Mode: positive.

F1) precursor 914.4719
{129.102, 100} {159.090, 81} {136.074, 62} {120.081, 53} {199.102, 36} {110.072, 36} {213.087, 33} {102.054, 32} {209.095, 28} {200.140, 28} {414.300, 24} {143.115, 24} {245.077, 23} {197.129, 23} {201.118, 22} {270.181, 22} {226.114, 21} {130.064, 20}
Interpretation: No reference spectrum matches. No formula scored well. Fragments with one fitting formula: 102.054 C4H8NO2+. It comes off at 7.2 min.

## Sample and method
Organism or sample type: Homo sapiens
MS platform: maXis
Study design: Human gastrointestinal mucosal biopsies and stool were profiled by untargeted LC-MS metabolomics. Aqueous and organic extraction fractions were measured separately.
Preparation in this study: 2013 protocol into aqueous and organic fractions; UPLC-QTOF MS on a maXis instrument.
Method: aqueous extract, maXis
Material: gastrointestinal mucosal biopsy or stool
Study: Human dataset
Accession: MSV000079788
